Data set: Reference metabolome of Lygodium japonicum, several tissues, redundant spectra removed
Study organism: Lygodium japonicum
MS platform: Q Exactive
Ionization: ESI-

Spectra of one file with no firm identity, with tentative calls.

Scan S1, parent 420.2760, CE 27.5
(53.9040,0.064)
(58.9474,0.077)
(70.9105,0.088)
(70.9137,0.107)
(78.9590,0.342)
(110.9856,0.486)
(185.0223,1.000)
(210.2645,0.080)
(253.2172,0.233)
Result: Tentative composition C24H38NO5-. Some main peaks are unassigned, so the spectrum may be mixed.

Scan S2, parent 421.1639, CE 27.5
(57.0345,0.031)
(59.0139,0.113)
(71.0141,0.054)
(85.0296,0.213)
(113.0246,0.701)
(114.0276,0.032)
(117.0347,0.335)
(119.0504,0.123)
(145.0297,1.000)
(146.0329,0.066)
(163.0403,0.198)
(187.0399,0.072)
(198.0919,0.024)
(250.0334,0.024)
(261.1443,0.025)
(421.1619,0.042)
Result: Tentative formulas, best first: C19H30ClO8- 0.08. Fragments with one fitting formula: 113.0246 C5H5O3-, 85.0296 C4H5O2-, 71.0141 C3H3O2-, 59.0139 C2H3O2-. Often a marker: 113.0246 (hexuronic acid or hexose fragment); isomers are possible.

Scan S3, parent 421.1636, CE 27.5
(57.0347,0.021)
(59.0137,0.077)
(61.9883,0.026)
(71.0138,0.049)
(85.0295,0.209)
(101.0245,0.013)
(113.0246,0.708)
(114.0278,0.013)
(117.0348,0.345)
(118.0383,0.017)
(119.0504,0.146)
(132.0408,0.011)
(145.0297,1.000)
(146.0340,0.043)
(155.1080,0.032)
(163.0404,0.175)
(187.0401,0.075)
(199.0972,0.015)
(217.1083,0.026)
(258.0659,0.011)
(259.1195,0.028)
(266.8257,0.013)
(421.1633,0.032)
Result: Tentative formulas, best first: C19H30ClO8- 0.11. Fragments with one fitting formula: 113.0246 C5H5O3-, 85.0295 C4H5O2-, 59.0137 C2H3O2-. Often a marker: 113.0246 (hexuronic acid or hexose fragment); isomers are possible.

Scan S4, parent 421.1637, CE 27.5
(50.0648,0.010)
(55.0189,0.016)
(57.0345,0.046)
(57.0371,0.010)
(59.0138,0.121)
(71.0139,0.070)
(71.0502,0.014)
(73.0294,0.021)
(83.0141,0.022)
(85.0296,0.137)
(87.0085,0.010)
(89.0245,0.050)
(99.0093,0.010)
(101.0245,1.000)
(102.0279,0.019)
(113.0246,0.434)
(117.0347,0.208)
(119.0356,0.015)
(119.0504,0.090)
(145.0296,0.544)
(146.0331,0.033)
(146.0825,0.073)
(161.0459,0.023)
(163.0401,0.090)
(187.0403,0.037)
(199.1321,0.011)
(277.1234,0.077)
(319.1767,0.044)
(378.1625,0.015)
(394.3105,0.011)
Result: Fragments with one fitting formula: 146.0825 C6H12NO3-, 113.0246 C5H5O3-, 101.0245 C4H5O3-, 85.0296 C4H5O2-, 71.0139 C3H3O2-, 59.0138 C2H3O2-. Often a marker: 113.0246 (hexuronic acid or hexose fragment); isomers are possible.

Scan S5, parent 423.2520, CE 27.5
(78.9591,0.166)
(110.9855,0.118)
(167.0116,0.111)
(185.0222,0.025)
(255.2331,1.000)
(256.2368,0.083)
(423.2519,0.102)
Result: Tentatively CCCCCCCCCCCCCCCC(=O)OCC(O)COP(=O)(O)OC or a related isomer (C20H41O7P, [M-H]-). Likely class: Glycerophospholipids.
Ranked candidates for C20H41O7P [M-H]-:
  CCCCCCCCCCCCCCCC(=O)OCC(O)COP(=O)(O)OC: 0.56
  CCCCCCCCCCCCCCCC(=O)OC(CO)COP(=O)(O)OC (in silico): 0.04
  (2-methoxy-3-phosphonooxypropyl) hexadecanoate, CCCCCCCCCCCCCCCC(=O)OCC(COP(=O)(O)O)OC: 0.04
  none of these: 0.36
Peak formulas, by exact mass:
  78.9591 = O3P-
  110.9855 = CH4O4P-
  167.0116 = C4H8O5P-
  255.2331 = C16H31O2-
  423.2519 = precursor

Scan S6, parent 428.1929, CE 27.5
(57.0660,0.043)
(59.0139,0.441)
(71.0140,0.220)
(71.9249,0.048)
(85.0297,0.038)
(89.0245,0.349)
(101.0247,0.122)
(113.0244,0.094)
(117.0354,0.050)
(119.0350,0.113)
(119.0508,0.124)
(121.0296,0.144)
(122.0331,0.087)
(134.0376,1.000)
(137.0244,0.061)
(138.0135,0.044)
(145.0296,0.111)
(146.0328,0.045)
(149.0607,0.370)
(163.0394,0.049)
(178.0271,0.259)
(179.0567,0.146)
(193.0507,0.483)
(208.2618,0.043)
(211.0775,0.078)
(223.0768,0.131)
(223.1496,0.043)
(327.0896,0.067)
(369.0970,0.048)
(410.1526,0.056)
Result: Tentative composition C20H30NO9-.
Peak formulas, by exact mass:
  59.0139 = C2H3O2-
  71.0140 = C3H3O2-
  89.0245 = C3H5O3-
  101.0247 = C4H5O3-
  113.0244 = C5H5O3-
  117.0354 = C8H5O-
  119.0350 = C4H7O4-
  119.0508 = C8H7O-
  121.0296 = C7H5O2-
  134.0376 = C8H6O2-•
  137.0244 = C7H5O3-
  145.0296 = C9H5O2-
  149.0607 = C9H9O2-
  178.0271 = C9H6O4-•
  179.0567 = C6H11O6-
  193.0507 = C10H9O4-
  211.0775 = C14H11O2-
  223.0768 = C15H11O2-
  223.1496 = C17H19-

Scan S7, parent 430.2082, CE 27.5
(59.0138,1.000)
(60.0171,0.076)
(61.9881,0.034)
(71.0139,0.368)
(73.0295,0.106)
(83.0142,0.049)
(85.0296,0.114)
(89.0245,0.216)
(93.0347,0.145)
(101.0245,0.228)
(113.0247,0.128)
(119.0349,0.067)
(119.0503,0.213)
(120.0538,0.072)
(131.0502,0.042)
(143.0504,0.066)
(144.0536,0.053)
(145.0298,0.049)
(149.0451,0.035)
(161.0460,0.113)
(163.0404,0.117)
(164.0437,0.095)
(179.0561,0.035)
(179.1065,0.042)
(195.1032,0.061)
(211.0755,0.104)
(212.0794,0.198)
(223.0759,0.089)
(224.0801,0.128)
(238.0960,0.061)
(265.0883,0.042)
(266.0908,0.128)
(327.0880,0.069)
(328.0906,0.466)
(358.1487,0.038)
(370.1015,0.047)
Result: Fragments with one fitting formula: 161.0460 C6H9O5-, 113.0247 C5H5O3-, 101.0245 C4H5O3-, 93.0347 C6H5O-, 89.0245 C3H5O3-, 85.0296 C4H5O2-, 73.0295 C3H5O2-, 71.0139 C3H3O2-, 59.0138 C2H3O2-. Often a marker: 89.0245 (lactate); isomers are possible.

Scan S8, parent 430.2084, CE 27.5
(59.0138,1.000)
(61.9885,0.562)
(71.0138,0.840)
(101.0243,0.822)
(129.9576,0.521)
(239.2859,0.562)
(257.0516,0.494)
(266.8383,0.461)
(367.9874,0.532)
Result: Tentative composition C20H32NO9-.
Peak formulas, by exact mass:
  59.0138 = C2H3O2-
  71.0138 = C3H3O2-
  101.0243 = C4H5O3-

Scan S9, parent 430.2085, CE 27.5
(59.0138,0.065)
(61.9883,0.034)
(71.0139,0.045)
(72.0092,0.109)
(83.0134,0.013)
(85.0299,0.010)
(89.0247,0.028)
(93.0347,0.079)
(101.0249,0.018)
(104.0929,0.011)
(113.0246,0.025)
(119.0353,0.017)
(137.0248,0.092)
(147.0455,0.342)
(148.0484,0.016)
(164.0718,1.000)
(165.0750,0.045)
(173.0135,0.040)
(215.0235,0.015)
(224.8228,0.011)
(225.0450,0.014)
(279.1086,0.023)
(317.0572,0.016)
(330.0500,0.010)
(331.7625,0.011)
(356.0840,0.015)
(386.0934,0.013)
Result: Tentative formulas, best first: C20H32NO9- 0.90. Under C20H32NO9-: assigned ions: 164.0718 C9H10NO2-, 147.0455 C9H7O2-, 137.0248 C7H5O3-, 93.0347 C6H5O-, 72.0092 C2H2NO2-, 71.0139 C3H3O2-, 59.0138 C2H3O2-.

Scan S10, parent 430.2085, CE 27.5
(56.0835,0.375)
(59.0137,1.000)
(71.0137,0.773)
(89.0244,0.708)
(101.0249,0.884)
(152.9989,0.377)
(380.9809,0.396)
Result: Tentative composition C20H32NO9-.
Peak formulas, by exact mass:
  59.0137 = C2H3O2-
  71.0137 = C3H3O2-
  89.0244 = C3H5O3-
  101.0249 = C4H5O3-

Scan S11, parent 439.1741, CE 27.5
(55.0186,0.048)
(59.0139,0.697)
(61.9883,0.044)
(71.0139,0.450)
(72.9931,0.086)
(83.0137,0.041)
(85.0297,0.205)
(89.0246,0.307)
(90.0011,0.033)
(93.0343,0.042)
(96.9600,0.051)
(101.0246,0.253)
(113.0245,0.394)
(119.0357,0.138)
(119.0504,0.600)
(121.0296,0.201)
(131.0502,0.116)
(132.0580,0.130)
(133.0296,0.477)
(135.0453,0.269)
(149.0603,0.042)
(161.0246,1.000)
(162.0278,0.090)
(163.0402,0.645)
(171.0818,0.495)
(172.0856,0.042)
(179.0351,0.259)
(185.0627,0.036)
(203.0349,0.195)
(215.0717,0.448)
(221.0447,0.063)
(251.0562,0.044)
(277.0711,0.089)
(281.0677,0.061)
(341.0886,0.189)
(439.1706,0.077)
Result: Tentative formulas, best first: C18H32O10P- 0.66. Under C18H32O10P-: assigned ions: 277.0711 C7H18O9P-, 221.0447 C4H14O8P-, 215.0717 C13H11O3-, 203.0349 C11H7O4-, 179.0351 C9H7O4-, 171.0818 C12H11O-, 163.0402 C9H7O3-, 161.0246 C9H5O3-, 149.0603 C9H9O2-, 135.0453 C8H7O2-, 133.0296 C8H5O2-, 131.0502 C9H7O-, 121.0296 C7H5O2-, 119.0504 C8H7O-, 119.0357 C4H7O4-, 113.0245 C5H5O3-, 101.0246 C4H5O3-, 93.0343 C6H5O-, 89.0246 C3H5O3-, 85.0297 C4H5O2-, 83.0137 C4H3O2-, 72.9931 C2HO3-, 71.0139 C3H3O2-, 59.0139 C2H3O2-, 55.0186 C3H3O-.

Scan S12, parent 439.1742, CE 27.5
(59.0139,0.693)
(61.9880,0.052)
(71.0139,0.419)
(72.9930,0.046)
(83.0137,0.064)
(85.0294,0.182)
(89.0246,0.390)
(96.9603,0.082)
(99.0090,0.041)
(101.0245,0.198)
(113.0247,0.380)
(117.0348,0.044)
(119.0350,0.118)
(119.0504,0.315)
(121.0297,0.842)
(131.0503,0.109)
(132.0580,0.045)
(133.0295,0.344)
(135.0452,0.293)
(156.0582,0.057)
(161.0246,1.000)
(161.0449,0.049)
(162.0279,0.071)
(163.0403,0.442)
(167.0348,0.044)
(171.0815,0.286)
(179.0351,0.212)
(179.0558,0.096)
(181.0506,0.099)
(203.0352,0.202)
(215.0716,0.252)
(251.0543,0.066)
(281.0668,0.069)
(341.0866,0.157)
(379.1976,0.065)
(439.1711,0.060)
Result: Tentative formulas, best first: C18H32O10P- 0.75. Under C18H32O10P-: fragments: 251.0543 C5H16O9P-, 215.0716 C13H11O3-, 203.0352 C11H7O4-, 181.0506 C9H9O4-, 179.0558 C6H11O6-, 179.0351 C9H7O4-, 171.0815 C12H11O-, 167.0348 C8H7O4-, 163.0403 C9H7O3-, 161.0246 C9H5O3-, 135.0452 C8H7O2-, 133.0295 C8H5O2-, 131.0503 C9H7O-, 121.0297 C7H5O2-, 119.0504 C8H7O-, 119.0350 C4H7O4-, 117.0348 C8H5O-, 113.0247 C5H5O3-, 101.0245 C4H5O3-, 99.0090 C4H3O3-, 89.0246 C3H5O3-, 85.0294 C4H5O2-, 83.0137 C4H3O2-, 72.9930 C2HO3-, 71.0139 C3H3O2-, 59.0139 C2H3O2-.

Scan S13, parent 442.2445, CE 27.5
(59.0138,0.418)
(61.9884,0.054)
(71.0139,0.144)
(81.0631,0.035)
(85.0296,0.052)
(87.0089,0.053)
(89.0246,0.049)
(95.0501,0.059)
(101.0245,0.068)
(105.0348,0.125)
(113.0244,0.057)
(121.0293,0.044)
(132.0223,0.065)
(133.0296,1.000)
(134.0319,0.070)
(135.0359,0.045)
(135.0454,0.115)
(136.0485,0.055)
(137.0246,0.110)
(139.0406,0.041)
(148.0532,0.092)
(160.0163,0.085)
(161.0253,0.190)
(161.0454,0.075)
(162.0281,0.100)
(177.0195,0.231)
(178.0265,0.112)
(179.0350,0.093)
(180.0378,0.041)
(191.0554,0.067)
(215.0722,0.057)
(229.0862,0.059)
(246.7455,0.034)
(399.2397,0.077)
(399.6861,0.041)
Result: Tentative composition C22H36NO8-.
Peak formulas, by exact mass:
  59.0138 = C2H3O2-
  71.0139 = C3H3O2-
  85.0296 = C4H5O2-
  87.0089 = C3H3O3-
  89.0246 = C3H5O3-
  95.0501 = C6H7O-
  101.0245 = C4H5O3-
  105.0348 = C7H5O-
  113.0244 = C5H5O3-
  121.0293 = C7H5O2-
  133.0296 = C8H5O2-
  135.0454 = C8H7O2-
  137.0246 = C7H5O3-
  139.0406 = C7H7O3-
  161.0253 = C9H5O3-
  161.0454 = C6H9O5-
  177.0195 = C9H5O4-
  179.0350 = C9H7O4-
  215.0722 = C13H11O3-
  399.2397 = C21H35O7-

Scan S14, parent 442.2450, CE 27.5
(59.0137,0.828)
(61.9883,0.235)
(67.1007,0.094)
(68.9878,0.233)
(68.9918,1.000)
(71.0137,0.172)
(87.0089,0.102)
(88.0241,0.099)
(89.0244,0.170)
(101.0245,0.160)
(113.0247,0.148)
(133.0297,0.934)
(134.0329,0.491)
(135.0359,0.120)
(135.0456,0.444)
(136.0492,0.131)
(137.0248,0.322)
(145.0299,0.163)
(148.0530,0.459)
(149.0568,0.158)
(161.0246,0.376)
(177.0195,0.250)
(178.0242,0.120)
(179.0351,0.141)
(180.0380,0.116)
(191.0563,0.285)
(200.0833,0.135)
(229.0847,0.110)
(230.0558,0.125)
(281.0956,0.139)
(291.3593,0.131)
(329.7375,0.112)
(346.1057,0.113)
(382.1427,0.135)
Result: Fragments with one fitting formula: 113.0247 C5H5O3-, 101.0245 C4H5O3-, 89.0244 C3H5O3-, 87.0089 C3H3O3-, 71.0137 C3H3O2-, 59.0137 C2H3O2-. Often a marker: 89.0244 (lactate); isomers are possible.

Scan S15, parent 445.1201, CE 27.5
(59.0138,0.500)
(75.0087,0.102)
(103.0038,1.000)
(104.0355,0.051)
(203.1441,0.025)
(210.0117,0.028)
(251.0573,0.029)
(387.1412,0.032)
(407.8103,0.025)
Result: Fragments with one fitting formula: 104.0355 C3H6NO3-, 103.0038 C3H3O4-, 75.0087 C2H3O3-, 59.0138 C2H3O2-.

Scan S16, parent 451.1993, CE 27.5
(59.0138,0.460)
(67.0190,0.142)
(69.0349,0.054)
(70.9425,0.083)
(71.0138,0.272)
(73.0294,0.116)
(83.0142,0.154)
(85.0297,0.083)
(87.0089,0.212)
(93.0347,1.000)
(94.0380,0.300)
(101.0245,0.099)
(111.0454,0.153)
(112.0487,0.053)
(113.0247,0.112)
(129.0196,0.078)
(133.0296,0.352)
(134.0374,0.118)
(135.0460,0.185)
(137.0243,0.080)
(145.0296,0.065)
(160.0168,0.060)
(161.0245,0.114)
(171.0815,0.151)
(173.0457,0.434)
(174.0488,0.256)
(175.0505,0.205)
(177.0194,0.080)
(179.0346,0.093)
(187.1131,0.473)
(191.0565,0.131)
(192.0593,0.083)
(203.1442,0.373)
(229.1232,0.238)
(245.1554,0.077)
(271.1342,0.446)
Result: Fragments with one fitting formula: 129.0196 C5H5O4-, 113.0247 C5H5O3-, 111.0454 C6H7O2-, 101.0245 C4H5O3-, 93.0347 C6H5O-, 87.0089 C3H3O3-, 85.0297 C4H5O2-, 83.0142 C4H3O2-, 73.0294 C3H5O2-, 71.0138 C3H3O2-, 69.0349 C4H5O-, 67.0190 C4H3O-, 59.0138 C2H3O2-. Often a marker: 93.0347 (phenolate); isomers are possible.
